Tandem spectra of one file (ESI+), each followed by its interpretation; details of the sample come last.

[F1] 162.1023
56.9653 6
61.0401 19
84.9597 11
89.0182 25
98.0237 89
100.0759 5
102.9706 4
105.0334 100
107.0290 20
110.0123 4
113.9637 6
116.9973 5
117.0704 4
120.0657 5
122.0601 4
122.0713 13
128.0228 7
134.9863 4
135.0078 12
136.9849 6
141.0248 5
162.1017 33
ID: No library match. No confident formula. Small ions: 122.0713 C6H8N3+. Eluted at 7.2 min.

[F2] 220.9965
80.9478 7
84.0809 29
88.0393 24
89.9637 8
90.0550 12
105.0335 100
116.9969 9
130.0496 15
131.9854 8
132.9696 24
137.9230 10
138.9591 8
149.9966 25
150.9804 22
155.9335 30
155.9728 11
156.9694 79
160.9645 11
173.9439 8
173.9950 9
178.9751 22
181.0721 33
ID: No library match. No confident formula. Small ions: 88.0393 C3H6NO2+. Eluted at 7.2 min.

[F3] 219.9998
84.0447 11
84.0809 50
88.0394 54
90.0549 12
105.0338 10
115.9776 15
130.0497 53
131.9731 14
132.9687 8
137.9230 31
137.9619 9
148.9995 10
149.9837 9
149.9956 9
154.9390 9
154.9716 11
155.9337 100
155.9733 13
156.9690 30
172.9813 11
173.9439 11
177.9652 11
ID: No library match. No confident formula. Small ions: 88.0394 C3H6NO2+, 84.0447 C4H6NO+. Eluted at 7.3 min.

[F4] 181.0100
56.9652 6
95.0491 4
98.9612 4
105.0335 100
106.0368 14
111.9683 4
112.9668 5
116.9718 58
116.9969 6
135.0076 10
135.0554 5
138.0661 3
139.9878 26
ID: Likely inorganic or metal-containing ion. This scan alone may not settle the call. Eluted at 7.3 min.

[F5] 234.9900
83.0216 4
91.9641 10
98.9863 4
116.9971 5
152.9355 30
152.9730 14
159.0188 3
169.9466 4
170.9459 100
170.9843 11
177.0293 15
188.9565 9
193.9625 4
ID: Likely inorganic or metal-containing ion. Eluted at 7.3 min.

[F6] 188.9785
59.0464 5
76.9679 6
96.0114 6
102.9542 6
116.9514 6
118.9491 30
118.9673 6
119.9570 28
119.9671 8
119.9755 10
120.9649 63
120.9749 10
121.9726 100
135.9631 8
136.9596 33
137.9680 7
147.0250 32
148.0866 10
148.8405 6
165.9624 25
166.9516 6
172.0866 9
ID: Likely inorganic or metal-containing ion. Eluted at 7.3 min.

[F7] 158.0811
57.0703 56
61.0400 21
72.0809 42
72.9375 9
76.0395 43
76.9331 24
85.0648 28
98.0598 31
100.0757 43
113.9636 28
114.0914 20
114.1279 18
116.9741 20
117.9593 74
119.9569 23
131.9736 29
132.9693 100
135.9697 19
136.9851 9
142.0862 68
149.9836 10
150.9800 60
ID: C7H12NO3+; most likely C7H11NO3 as [M+H]+. No structure assigned. Some main peaks are unassigned, so the spectrum may be mixed. Eluted at 7.4 min.

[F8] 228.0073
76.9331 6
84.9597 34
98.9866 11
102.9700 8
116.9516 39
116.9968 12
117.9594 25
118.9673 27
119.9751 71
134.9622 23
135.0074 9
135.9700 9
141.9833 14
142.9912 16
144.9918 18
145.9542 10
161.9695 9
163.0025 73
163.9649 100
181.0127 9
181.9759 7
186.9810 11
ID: Likely inorganic or metal-containing ion. Eluted at 7.4 min.

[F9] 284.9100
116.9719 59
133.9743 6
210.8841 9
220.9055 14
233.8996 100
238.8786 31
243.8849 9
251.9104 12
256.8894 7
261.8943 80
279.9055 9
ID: Likely inorganic or metal-containing ion. Eluted at 7.4 min.

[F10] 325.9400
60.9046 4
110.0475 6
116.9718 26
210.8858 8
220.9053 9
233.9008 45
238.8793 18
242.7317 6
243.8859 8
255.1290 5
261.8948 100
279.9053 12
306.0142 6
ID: Likely inorganic or metal-containing ion. Eluted at 7.5 min.

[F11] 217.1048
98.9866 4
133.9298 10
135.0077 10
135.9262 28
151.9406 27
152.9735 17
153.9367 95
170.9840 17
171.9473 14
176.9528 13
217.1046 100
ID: Likely inorganic or metal-containing ion. Eluted at 7.5 min.

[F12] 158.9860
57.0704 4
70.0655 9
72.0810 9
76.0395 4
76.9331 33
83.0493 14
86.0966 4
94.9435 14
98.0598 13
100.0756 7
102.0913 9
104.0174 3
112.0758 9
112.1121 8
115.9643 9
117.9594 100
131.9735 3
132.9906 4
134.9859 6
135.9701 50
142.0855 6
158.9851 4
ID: Likely inorganic or metal-containing ion. This scan alone may not settle the call. Eluted at 7.5 min.

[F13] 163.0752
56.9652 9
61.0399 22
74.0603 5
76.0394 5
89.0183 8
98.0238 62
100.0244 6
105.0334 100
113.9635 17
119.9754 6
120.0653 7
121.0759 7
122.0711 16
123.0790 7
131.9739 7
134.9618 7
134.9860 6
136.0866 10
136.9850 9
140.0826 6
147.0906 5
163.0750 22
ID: Best ion formula, uncertain: C10H11O2+. Eluted at 7.7 min.

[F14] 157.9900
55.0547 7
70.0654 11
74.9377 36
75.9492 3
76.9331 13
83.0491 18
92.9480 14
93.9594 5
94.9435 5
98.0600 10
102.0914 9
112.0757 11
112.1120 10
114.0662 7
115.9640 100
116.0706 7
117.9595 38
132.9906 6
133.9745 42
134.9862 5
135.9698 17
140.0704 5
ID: Likely inorganic or metal-containing ion. Eluted at 7.7 min.

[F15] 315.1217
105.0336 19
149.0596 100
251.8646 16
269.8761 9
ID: [M+H]+ of C18H18O5, probably Diethylene glycol dibenzoate, O=C(OCCOCCOC(=O)c1ccccc1)c1ccccc1. This scan alone may not settle the call. Eluted at 7.8 min.
Peak assignments: 149.0596 C9H9O2+ (piece *CCOC(=O)c1ccccc1); 105.0336 C7H5O+ benzoyl
Possible structures for C18H18O5 [M+H]+ (probability): Diethylene glycol dibenzoate, O=C(OCCOCCOC(=O)c1ccccc1)c1ccccc1, p=72%; something else, p=28%

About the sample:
Sample origin: Homo sapiens
Instrument: Q Exactive
Preparation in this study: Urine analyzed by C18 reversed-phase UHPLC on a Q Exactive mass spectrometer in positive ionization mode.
Sample: material: urine; clinical group: healthy; method: C18 RP-UHPLC positive mode, Q Exactive
Project: SEED Grants - - Urine
